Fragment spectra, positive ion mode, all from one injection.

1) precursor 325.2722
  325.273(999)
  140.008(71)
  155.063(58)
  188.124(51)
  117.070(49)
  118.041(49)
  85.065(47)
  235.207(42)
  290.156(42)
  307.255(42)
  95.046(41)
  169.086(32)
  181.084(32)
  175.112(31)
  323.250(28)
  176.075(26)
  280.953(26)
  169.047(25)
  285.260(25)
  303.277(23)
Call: Ion formula probably C20H37O3+. A better scan would help confirm this. Observed at 7.2 min.

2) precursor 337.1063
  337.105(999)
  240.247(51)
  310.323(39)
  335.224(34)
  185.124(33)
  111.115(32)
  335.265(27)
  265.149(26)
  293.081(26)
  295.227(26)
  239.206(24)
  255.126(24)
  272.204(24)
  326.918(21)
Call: Ion formula probably C18H18NaO5+. This ion alone may not settle the call. Observed at 7.3 min.

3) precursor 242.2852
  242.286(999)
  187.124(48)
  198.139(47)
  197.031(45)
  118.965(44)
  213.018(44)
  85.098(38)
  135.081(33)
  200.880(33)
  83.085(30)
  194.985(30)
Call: Ion formula probably C16H36N+. Observed at 7.3 min.

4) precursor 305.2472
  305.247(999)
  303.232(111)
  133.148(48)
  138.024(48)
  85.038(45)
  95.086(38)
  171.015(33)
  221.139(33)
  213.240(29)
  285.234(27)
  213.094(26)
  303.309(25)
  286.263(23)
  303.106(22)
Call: The ion is C20H33O2+. Observed at 7.4 min.

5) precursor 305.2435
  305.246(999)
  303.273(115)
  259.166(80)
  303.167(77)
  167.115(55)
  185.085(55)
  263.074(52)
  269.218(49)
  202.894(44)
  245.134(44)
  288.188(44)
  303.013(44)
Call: The ion is C18H34NaO2+. This ion alone may not settle the call. Observed at 7.4 min.

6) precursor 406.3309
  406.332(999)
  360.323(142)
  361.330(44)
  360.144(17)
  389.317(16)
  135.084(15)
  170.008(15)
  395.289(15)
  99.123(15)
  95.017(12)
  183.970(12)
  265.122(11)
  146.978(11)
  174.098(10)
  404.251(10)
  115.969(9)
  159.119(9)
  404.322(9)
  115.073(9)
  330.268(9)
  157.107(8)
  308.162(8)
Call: Ion formula probably C25H44NO3+. Observed at 7.6 min.

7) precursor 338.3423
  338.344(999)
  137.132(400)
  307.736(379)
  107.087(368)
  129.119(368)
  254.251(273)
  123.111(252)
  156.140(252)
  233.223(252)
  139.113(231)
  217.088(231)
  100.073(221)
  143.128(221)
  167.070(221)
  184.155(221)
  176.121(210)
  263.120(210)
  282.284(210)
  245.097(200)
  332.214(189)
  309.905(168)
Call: Ion formula probably C22H44NO+. A better scan would help confirm this. Observed at 7.6 min.

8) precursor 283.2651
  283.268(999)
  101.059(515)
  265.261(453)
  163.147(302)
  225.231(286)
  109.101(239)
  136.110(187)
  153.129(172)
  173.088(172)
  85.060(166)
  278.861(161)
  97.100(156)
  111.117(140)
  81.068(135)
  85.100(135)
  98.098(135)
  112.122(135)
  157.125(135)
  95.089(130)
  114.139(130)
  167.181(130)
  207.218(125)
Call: Fragments with one fitting formula: 167.181 C12H23+, 111.117 C8H15+. Observed at 7.6 min.

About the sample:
Acquired on: impact
Method: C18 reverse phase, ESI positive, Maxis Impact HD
Run type: blank
Data set: Malawi Legume Study
Keywords: Stool, metabolomics
Accession: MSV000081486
